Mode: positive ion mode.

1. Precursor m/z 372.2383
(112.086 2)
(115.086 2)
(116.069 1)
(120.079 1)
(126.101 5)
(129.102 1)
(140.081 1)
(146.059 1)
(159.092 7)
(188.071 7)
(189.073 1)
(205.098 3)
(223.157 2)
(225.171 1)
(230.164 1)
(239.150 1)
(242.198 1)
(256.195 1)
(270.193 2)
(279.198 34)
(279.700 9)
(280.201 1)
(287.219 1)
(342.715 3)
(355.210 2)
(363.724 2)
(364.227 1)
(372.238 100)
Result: By mass alone: 115.086 C5H11N2O+. Tentative formulas, best first: C17H34N5O2S+ (score 0.11, explains 84%). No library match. RT 4.4 min.

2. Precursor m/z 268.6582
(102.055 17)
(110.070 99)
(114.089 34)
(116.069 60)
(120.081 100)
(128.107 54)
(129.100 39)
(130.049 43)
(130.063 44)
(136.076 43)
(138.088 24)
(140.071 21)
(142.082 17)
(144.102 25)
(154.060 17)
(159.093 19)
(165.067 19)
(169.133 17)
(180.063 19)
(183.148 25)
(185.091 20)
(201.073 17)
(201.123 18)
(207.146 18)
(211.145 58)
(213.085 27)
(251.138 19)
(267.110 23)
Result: No formula scored well. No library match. RT 4.3 min.

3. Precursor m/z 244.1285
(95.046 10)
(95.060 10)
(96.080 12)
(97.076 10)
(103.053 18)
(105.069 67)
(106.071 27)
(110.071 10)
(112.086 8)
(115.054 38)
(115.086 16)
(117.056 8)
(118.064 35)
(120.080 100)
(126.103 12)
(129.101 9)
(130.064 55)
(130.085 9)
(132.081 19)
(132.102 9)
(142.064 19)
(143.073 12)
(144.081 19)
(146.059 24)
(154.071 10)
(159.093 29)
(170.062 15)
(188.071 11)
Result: Neutral losses: C5H7NO3 to 115.086. By mass alone: 115.086 C5H11N2O+, 97.076 C5H9N2+. No formula scored well. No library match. RT 4.3 min.

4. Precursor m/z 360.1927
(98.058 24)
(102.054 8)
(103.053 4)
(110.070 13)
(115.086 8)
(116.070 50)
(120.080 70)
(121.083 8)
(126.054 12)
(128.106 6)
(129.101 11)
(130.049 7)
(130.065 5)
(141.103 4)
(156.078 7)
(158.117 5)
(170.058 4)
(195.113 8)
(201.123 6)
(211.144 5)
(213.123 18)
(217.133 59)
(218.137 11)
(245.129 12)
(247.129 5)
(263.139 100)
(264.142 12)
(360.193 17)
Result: [M+H]+ of C19H25N3O4; a weak lead is Pro-Phe-Pro, O=C(NC(Cc1ccccc1)C(=O)N1CCCC1C(=O)O)C1CCCN1 or something close to it. This scan alone may not settle the call. (p = 0.50). RT 4.2 min.
Peak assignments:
  360.193: C19H26N3O4+ precursor
  247.129: C15H19O3+
  245.129: C14H17N2O2+
  217.133: C13H17N2O+
  211.144: C11H19N2O2+
  201.123: C9H17N2O3+
  195.113: C10H15N2O2+
  170.058: C11H8NO+
  158.117: C8H16NO2+
  156.078: C11H10N+
  141.103: C7H13N2O+
  130.065: C9H8N+
  130.049: C5H8NO3+
  129.101: C6H13N2O+
  128.106: C7H14NO+
  126.054: C6H8NO2+
  116.070: C5H10NO2+
  115.086: C5H11N2O+
  110.070: C5H8N3+
  103.053: C8H7+
  102.054: C4H8NO2+
  98.058: C5H8NO+
Possible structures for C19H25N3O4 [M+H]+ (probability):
  Pro-Phe-Pro, O=C(NC(Cc1ccccc1)C(=O)N1CCCC1C(=O)O)C1CCCN1: 32%
  none of these: 68%

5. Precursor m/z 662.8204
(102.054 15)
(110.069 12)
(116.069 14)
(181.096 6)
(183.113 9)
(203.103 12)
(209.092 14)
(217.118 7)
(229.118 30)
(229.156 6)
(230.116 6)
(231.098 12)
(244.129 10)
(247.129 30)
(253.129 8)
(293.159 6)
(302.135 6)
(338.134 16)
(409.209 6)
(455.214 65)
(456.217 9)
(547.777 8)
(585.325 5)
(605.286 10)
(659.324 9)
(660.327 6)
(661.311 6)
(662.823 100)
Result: By mass alone: 116.069 C5H10NO2+, 102.054 C4H8NO2+. No formula scored well. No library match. RT 4.1 min.

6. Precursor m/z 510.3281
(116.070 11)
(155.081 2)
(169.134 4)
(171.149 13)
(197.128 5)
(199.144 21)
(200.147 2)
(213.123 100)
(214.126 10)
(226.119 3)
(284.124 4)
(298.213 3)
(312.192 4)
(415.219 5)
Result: Likely CC(C)C(N)C(=O)NC(C(=O)NC(C(=O)N1CCCC1C(=O)N1CCCC1C(=O)O)C(C)C)C(C)C or a close isomer (C25H43N5O6, [M+H]+). Class: Polypeptides. (p = 0.77). RT 4.2 min.
Peak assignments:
  312.192: C15H26N3O4+
  199.144: C10H19N2O2+
  197.128: C10H17N2O2+
  171.149: C9H19N2O+
  169.134: C9H17N2O+
  116.070: C5H10NO2+
Possible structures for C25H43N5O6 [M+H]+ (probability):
  CC(C)C(N)C(=O)NC(C(=O)NC(C(=O)N1CCCC1C(=O)N1CCCC1C(=O)O)C(C)C)C(C)C: 77%
  none of these: 23%

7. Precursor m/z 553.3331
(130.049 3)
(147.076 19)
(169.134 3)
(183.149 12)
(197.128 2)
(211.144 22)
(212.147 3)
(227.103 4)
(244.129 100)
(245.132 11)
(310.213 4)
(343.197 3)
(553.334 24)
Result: [M+H]+ of C26H44N6O7; a weak lead is CC(C)CC(N)C(=O)N1CCCC1C(=O)NC(C(=O)N1CCCC1C(=O)NC(CCC(N)=O)C(=O)O)C(C)C or something close to it. (p = 0.54). RT 4.2 min.
Peak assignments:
  553.334: C26H45N6O7+ precursor
  183.149: C10H19N2O+
  147.076: C5H11N2O3+
Possible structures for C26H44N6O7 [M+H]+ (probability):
  CC(C)CC(N)C(=O)N1CCCC1C(=O)NC(C(=O)N1CCCC1C(=O)NC(CCC(N)=O)C(=O)O)C(C)C: 54%
  CCC(C)C(N)C(=O)N1CCCC1C(=O)NC(C(=O)N1CCCC1C(=O)NC(CCC(N)=O)C(=O)O)C(C)C (in silico): 7%
  none of these: 39%

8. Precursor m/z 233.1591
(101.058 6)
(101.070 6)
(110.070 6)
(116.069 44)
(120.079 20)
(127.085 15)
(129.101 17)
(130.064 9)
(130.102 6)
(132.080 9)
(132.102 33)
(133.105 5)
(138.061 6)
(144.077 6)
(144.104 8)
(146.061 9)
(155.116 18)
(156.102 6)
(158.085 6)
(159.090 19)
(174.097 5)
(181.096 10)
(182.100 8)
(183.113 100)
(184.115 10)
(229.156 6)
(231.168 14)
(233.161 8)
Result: By mass alone: 116.069 C5H10NO2+, 101.070 C4H9N2O+. Tentative formulas, best first: C9H21N4O3+ (score 0.15, explains 56%). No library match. RT 4.5 min.

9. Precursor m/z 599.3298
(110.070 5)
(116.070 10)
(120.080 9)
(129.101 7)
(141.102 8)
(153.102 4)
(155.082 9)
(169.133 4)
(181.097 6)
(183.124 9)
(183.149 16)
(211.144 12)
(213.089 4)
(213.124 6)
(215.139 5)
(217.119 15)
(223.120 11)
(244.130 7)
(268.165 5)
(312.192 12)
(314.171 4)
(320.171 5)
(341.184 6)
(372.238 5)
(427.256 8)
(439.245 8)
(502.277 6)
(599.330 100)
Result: Ion C29H43N8O6+, likely [M+H]+ of C29H42N8O6; structure open. This scan alone may not settle the call. (p = 0.84). RT 4.5 min.
Peak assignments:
  599.330: C29H43N8O6+ precursor
  502.277: C24H36N7O5+
  211.144: C11H19N2O2+
  183.149: C10H19N2O+
  183.124: C8H15N4O+
  181.097: C9H13N2O2+
  169.133: C9H17N2O+
  155.082: C7H11N2O2+
  153.102: C8H13N2O+
  141.102: C7H13N2O+
  129.101: C6H13N2O+
  116.070: C5H10NO2+
  110.070: C5H8N3+

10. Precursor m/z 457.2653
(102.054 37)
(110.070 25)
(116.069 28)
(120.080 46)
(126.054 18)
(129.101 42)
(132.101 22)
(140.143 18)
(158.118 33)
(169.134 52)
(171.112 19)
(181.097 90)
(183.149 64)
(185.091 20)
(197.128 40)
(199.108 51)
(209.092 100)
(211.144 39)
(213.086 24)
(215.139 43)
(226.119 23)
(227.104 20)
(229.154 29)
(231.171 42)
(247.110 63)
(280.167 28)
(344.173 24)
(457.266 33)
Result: Ion C21H37N4O7+, likely [M+H]+ of C21H36N4O7; structure open. This scan alone may not settle the call. (p = 0.87). RT 4.5 min.
Peak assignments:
  457.266: C21H37N4O7+ precursor
  247.110: C18H15O+
  229.154: C11H21N2O3+
  227.104: C15H15O2+
  215.139: C10H19N2O3+
  213.086: C9H13N2O4+
  209.092: C10H13N2O3+
  197.128: C10H17N2O2+
  185.091: C8H13N2O3+
  183.149: C10H19N2O+
  181.097: C9H13N2O2+
  171.112: C8H15N2O2+
  169.134: C9H17N2O+
  158.118: C8H16NO2+
  140.143: C9H18N+
  132.101: C6H14NO2+
  129.101: C6H13N2O+
  126.054: C6H8NO2+
  116.069: C5H10NO2+
  110.070: C5H8N3+
  102.054: C4H8NO2+

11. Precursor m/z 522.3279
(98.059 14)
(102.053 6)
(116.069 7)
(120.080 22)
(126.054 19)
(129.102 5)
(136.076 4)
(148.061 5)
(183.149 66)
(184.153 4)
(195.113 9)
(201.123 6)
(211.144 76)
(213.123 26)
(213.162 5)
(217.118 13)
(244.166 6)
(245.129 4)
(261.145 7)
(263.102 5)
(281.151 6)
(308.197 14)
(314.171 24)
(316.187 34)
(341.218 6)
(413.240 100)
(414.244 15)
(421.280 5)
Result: By mass alone: 116.069 C5H10NO2+, 102.053 C4H8NO2+. No formula scored well. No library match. RT 4.6 min.

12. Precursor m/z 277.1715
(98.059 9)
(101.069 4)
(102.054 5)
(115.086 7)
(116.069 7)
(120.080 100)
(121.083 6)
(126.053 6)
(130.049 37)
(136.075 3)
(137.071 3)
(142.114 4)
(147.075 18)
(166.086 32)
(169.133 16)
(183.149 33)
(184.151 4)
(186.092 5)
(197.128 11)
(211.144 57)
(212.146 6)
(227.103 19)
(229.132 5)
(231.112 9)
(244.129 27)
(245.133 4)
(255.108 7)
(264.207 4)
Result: By mass alone: 116.069 C5H10NO2+, 115.086 C5H11N2O+. No formula scored well. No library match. RT 4.3 min.

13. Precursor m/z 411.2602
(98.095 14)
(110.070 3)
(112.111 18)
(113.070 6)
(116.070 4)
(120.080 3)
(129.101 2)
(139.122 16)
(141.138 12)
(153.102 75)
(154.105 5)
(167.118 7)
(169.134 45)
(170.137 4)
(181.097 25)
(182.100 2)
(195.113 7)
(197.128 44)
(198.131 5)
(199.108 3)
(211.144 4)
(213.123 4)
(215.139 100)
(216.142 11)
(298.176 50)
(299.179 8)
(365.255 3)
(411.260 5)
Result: Tentative composition C20H35N4O5+. (p = 0.77). RT 4.4 min.
Peak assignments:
  411.260: C20H35N4O5+ precursor
  197.128: C10H17N2O2+
  181.097: C9H13N2O2+
  169.134: C9H17N2O+
  167.118: C9H15N2O+
  153.102: C8H13N2O+
  141.138: C8H17N2+
  139.122: C8H15N2+
  113.070: C5H9N2O+
  112.111: C7H14N+
  98.095: C6H12N+

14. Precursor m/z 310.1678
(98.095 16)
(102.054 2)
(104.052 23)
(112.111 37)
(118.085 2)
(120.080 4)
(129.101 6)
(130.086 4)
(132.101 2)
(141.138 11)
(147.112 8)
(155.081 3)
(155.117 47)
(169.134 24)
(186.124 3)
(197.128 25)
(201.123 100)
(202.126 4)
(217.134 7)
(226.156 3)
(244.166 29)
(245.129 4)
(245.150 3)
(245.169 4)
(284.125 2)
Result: By mass alone: 141.138 C8H17N2+, 112.111 C7H14N+, 98.095 C6H12N+. No formula scored well. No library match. RT 4.4 min.

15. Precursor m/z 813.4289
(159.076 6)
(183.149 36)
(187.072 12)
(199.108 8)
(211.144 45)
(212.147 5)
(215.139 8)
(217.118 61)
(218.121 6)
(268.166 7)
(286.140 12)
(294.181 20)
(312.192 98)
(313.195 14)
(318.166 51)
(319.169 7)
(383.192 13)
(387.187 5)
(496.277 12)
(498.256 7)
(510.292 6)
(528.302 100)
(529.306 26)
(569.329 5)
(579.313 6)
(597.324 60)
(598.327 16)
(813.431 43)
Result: Ion C36H61N8O13+, likely [M+H]+ of C36H60N8O13; structure open. This scan alone may not settle the call. (p = 0.76). RT 4.5 min.
Peak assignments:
  813.431: C36H61N8O13+ precursor
  199.108: C9H15N2O3+
  183.149: C10H19N2O+
  159.076: C6H11N2O3+

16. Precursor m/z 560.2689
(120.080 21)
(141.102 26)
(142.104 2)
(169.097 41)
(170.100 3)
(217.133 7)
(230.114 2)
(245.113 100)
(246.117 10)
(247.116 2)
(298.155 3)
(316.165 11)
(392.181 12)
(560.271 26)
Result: Likely CC(N)C(=O)N1CCCC1C(=O)NC(Cc1ccccc1)C(=O)N1CCCC1C(=O)NC(CCC(=O)O)C(=O)O or a close isomer (C27H37N5O8, [M+H]+). Class: Polypeptides. (p = 0.78). RT 4.4 min.
Peak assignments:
  560.271: C27H38N5O8+ precursor
  217.133: C13H17N2O+
  169.097: C8H13N2O2+
  141.102: C7H13N2O+
Possible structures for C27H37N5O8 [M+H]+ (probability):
  CC(N)C(=O)N1CCCC1C(=O)NC(Cc1ccccc1)C(=O)N1CCCC1C(=O)NC(CCC(=O)O)C(=O)O: 78%
  none of these: 22%

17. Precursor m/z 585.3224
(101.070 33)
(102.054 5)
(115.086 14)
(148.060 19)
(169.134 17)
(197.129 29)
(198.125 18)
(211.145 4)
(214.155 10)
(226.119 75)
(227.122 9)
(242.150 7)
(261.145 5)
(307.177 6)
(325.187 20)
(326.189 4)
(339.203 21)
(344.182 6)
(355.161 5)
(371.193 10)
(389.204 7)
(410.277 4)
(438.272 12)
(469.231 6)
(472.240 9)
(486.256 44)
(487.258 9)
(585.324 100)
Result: [M+H]+ of C26H44N6O9; a weak lead is CC(C)CC(NC(=O)C(CCC(N)=O)NC(=O)C1CCCN1C(=O)C(N)C(C)C)C(=O)NC(CCC(=O)O)C(=O)O or something close to it. (p = 0.52). RT 4.2 min.
Peak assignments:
  585.324: C26H45N6O9+ precursor
  486.256: C21H36N5O8+
  469.231: C21H33N4O8+
  371.193: C16H27N4O6+
  355.161: C15H23N4O6+
  339.203: C16H27N4O4+
  325.187: C15H25N4O4+
  198.125: C14H16N+
  197.129: C10H17N2O2+
  169.134: C9H17N2O+
  115.086: C5H11N2O+
  102.054: C4H8NO2+
  101.070: C4H9N2O+
Possible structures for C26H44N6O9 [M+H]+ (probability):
  CC(C)CC(NC(=O)C(CCC(N)=O)NC(=O)C1CCCN1C(=O)C(N)C(C)C)C(=O)NC(CCC(=O)O)C(=O)O: 22%
  CCC(C)C(NC(=O)C(CCC(N)=O)NC(=O)C1CCCN1C(=O)C(N)C(C)C)C(=O)NC(CCC(=O)O)C(=O)O (in silico): 4%
  none of these: 74%

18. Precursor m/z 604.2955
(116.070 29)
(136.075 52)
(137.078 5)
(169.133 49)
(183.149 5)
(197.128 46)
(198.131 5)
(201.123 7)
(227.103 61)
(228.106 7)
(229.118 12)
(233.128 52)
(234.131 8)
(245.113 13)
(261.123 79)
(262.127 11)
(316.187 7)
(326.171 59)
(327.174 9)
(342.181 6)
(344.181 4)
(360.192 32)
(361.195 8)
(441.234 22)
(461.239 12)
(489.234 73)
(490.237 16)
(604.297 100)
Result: Likely beta-casochemotide-1, CC(C)C(NC(=O)C1CCCN1C(=O)C(N)Cc1ccc(O)cc1)C(=O)NC(CCC(=O)O)C(=O)N1CCCC1C(=O)O or a close isomer (C29H41N5O9, [M+H]+). (p = 0.74). RT 4.2 min.
Peak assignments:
  604.297: C29H42N5O9+ precursor
  489.234: C24H33N4O7+
  201.123: C9H17N2O3+
  197.128: C10H17N2O2+
  183.149: C10H19N2O+
  169.133: C9H17N2O+
  136.075: C8H10NO+
  116.070: C5H10NO2+
Possible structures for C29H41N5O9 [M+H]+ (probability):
  beta-casochemotide-1, CC(C)C(NC(=O)C1CCCN1C(=O)C(N)Cc1ccc(O)cc1)C(=O)NC(CCC(=O)O)C(=O)N1CCCC1C(=O)O: 74%
  none of these: 26%

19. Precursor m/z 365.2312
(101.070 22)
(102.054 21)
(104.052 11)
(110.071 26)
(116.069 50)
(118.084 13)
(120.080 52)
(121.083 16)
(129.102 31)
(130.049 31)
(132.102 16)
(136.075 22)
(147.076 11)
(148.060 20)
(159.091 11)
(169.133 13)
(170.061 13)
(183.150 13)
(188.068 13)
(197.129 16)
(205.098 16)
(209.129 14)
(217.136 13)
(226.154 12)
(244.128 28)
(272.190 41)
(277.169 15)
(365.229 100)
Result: By mass alone: 118.084 C5H12NO2+, 116.069 C5H10NO2+, 102.054 C4H8NO2+, 101.070 C4H9N2O+. No formula scored well. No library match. RT 4.2 min.

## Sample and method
Organism or sample type: Photorhabdus or Xenorhabdus
Mass spectrometer: impact
Preparation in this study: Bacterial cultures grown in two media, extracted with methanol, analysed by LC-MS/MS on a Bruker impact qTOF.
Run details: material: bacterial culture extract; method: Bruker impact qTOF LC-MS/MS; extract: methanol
Study: PhotoXeno Thai screen
MassIVE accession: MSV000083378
